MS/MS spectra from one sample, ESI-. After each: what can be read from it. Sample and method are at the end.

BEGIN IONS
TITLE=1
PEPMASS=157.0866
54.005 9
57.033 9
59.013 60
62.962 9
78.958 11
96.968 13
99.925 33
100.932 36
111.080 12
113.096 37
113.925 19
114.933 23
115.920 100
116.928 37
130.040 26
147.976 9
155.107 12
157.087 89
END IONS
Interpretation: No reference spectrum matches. Formula: undetermined. Losses from the precursor: CO2 to 113.096. The spectrum may be mixed. It comes off at 2.6 min. Energy setting: 24.

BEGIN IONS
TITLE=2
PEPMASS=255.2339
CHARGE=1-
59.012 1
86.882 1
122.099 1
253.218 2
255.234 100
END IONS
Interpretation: Likely formula C16H32O2 ([M-H]-, ion C16H31O2-). It comes off at 2.6 min. Energy setting: 24.

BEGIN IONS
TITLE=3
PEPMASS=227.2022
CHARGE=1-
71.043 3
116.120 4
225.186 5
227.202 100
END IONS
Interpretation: Best ion formula, uncertain: C14H27O2-. A better scan would help confirm this. It comes off at 2.6 min. Energy setting: 24.

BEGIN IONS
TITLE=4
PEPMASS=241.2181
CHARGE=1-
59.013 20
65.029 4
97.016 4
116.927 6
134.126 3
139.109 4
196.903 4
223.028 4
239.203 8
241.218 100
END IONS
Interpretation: Likely formula C15H30O2 ([M-H]-, ion C15H29O2-). It comes off at 2.6 min. Energy setting: 24.

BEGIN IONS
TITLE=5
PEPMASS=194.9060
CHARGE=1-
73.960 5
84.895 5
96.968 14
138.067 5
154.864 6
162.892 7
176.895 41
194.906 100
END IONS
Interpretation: Reads as inorganic or metal-containing ion. Confidence 0.80. It comes off at 2.6 min. Energy setting: 24.

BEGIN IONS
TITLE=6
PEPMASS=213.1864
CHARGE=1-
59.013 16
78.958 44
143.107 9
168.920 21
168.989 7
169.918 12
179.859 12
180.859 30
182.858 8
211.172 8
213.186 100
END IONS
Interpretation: Best ion formula, uncertain: C13H25O2-. A better scan would help confirm this. The spectrum may be mixed. It comes off at 2.6 min. Energy setting: 24.

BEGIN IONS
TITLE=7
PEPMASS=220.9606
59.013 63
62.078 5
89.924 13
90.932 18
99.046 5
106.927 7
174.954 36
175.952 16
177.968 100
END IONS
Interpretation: Reads as inorganic or metal-containing ion. Confidence 0.80. It comes off at 2.7 min. Energy setting: 24.

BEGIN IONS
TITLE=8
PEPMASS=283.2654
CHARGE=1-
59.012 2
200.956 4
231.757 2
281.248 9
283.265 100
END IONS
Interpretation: Ion formula C18H35O2-; adduct and structure open. A better scan would help confirm this. It comes off at 2.7 min. Energy setting: 24.

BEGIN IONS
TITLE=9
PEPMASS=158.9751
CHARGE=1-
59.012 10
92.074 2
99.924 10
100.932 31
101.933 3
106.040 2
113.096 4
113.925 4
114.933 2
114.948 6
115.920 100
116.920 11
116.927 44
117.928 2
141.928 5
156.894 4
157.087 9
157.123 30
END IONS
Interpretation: Reads as inorganic or metal-containing ion. Confidence 0.80. It comes off at 2.7 min. Energy setting: 24.

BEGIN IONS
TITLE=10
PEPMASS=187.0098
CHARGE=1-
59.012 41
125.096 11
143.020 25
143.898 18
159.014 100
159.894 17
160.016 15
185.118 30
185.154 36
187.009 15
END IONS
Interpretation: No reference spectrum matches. Formula: undetermined. Losses from the precursor: CO to 159.014, CO2 to 143.020. It comes off at 2.7 min. Energy setting: 24.

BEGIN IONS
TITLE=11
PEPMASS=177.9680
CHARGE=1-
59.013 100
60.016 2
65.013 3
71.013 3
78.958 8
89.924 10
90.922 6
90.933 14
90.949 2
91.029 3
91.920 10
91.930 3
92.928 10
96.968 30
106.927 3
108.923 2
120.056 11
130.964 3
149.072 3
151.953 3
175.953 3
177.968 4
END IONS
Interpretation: Reads as inorganic or metal-containing ion. Confidence 0.80. It comes off at 2.7 min. Energy setting: 24.

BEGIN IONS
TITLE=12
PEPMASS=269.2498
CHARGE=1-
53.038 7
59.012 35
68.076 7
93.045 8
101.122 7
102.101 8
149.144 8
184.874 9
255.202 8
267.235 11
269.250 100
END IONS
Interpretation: Ion formula C17H33O2-; adduct and structure open. A better scan would help confirm this. The spectrum may be mixed. It comes off at 2.7 min. Energy setting: 24.

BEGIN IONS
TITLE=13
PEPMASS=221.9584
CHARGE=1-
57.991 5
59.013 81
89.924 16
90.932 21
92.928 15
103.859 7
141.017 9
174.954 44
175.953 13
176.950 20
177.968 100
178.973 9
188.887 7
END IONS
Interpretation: Reads as inorganic or metal-containing ion. Confidence 0.80. It comes off at 2.7 min. Energy setting: 24.

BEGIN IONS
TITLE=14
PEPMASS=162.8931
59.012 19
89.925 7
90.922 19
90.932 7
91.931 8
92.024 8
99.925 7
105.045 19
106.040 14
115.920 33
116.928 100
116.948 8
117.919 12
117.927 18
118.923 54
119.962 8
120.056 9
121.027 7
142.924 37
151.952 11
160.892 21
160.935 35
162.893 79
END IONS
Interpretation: Reads as inorganic or metal-containing ion. Confidence 0.80. The spectrum may be mixed. It comes off at 2.8 min. Energy setting: 24.

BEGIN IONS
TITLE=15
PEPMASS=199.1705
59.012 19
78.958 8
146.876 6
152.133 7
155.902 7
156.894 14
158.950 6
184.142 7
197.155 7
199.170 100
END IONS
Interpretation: Best ion formula, uncertain: C12H23O2-. A better scan would help confirm this. It comes off at 2.8 min. Energy setting: 24.

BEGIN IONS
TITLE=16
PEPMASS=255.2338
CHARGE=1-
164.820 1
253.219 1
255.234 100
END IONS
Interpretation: Likely formula C16H32O2 ([M-H]-, ion C16H31O2-). It comes off at 2.8 min. Energy setting: 24.

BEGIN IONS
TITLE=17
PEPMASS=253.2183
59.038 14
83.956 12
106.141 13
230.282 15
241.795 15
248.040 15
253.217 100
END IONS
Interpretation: Best ion formula, uncertain: C16H29O2-. It comes off at 2.8 min. Energy setting: 24.

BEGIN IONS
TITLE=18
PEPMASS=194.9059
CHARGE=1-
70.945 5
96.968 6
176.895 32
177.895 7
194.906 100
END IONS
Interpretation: Reads as inorganic or metal-containing ion. Confidence 0.65. It comes off at 2.8 min. Energy setting: 24.

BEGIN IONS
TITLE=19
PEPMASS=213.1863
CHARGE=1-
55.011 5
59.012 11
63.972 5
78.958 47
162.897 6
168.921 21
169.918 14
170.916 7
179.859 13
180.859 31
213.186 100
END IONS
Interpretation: Best ion formula, uncertain: C13H25O2-. A better scan would help confirm this. The spectrum may be mixed. It comes off at 2.8 min. Energy setting: 24.

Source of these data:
Source: Homo sapiens
MS platform: Thermo Q Exactive Orbitrap
Sample: material: cultured cells; strain: mobilized peripheral blood CD34+ cells; chromatography: Reversed phase; ACQUITY UPLC HSS T3 (150 x 2.1mm,1.8um); group: mPB-CD34+
Study: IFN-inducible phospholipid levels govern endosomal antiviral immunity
